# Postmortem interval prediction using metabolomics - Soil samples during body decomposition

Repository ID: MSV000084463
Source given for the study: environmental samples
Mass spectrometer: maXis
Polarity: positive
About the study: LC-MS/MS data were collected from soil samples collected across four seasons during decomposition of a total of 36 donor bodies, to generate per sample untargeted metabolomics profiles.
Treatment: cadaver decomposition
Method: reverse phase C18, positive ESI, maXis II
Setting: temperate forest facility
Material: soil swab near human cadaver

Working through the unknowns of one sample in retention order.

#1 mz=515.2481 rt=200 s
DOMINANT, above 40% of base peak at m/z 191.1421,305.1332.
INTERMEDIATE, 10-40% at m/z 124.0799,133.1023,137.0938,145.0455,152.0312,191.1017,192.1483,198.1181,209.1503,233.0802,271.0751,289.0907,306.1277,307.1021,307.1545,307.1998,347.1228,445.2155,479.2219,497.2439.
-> Tentative composition C25H39O11+. This scan alone may not settle the call. (p = 0.76).
Peak assignments: 133.1023 C10H13+; 191.1421 C13H19O+; 233.0802 C13H13O4+; 271.0751 C19H11O2+; 289.0907 C12H17O8+; 307.1021 C12H19O9+; 307.1545 C17H23O5+; 479.2219 C25H35O9+; 497.2439 C25H37O10+

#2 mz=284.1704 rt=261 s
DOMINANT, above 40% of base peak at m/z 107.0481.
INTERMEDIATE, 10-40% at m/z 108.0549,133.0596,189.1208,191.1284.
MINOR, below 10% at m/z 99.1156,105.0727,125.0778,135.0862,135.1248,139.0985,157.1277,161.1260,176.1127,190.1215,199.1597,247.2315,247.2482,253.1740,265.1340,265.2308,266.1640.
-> Tentative composition C19H23O2+. The selected precursor is its M+1 isotope peak. (p = 0.60)

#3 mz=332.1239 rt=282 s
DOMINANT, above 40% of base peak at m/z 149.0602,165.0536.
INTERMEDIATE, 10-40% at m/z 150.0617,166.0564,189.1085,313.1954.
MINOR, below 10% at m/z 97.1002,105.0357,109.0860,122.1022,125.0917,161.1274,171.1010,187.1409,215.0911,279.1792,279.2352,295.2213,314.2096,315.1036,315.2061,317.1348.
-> Formula candidates: C16H18N3O5+ (score 0.45, explains 59%).

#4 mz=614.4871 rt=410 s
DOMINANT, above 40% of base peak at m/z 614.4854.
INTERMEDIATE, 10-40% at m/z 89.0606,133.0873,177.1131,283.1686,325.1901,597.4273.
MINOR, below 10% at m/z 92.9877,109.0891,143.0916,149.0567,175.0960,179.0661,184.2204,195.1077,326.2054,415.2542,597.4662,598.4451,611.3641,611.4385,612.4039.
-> Precursor loses NH3 to 597.4662. Fragments with one fitting formula: 89.0606 C4H9O2+.

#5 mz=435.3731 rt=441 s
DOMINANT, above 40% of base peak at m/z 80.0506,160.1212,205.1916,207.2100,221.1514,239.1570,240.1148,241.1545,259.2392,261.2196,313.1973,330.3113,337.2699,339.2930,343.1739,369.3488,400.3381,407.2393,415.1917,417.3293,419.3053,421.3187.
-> Precursor loses H2O + NH3 to 400.3381. Fragments with one fitting formula: 80.0506 C5H6N+.

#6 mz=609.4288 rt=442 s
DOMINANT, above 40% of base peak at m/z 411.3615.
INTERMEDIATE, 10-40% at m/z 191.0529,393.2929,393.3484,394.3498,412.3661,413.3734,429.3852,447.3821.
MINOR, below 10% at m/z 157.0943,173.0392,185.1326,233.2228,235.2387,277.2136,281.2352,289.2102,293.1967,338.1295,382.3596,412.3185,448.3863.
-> Precursor loses C6H10O5 to 447.3821.

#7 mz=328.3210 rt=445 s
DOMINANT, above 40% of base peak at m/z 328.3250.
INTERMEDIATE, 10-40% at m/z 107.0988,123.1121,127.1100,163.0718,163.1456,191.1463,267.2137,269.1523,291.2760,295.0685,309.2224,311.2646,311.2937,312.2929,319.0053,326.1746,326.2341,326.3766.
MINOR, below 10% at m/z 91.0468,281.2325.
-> Tentative composition C20H42NO2+. Much of the strong signal is not assigned to this ion.

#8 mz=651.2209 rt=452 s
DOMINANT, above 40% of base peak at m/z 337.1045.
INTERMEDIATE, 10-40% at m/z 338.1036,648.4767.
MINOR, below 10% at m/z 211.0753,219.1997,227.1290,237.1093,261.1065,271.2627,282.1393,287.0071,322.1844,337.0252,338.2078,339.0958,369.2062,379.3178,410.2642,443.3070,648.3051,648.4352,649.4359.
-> Tentative composition C36H36NaO10+. (p = 0.86).
Peak assignments: 261.1065 C13H18NaO4+; 339.0958 C21H16NaO3+

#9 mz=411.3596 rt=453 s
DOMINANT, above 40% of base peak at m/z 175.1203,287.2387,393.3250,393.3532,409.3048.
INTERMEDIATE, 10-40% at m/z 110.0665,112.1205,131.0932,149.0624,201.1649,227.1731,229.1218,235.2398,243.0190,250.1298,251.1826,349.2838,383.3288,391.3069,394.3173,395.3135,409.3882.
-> Tentative composition C29H47O+. Another ion of the same compound would help confirm this. Much of the strong signal is not assigned to this ion.

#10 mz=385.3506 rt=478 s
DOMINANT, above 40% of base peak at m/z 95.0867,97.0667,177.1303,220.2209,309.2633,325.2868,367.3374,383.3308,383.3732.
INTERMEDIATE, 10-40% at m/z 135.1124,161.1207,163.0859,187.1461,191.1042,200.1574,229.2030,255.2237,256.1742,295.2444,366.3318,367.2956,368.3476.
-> Fragments with one fitting formula: 97.0667 C6H9O+, 95.0867 C7H11+.

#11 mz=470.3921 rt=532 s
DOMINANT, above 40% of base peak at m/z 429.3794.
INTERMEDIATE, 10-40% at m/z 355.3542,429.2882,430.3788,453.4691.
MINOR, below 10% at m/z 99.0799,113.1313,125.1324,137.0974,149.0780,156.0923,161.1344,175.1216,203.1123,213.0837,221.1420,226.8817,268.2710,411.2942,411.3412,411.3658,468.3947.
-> Fragments with one fitting formula: 125.1324 C9H17+, 113.1313 C8H17+.

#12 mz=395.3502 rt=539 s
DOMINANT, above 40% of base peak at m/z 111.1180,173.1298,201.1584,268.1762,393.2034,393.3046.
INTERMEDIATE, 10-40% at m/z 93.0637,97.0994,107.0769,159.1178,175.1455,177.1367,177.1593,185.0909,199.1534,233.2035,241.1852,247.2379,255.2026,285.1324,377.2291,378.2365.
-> Fragments with one fitting formula: 111.1180 C8H15+, 97.0994 C7H13+.

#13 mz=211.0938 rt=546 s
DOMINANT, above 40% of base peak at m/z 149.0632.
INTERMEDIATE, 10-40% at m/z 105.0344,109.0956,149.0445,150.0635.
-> Tentative composition C11H15O4+. This scan alone may not settle the call. Much of the strong signal is not assigned to this ion.
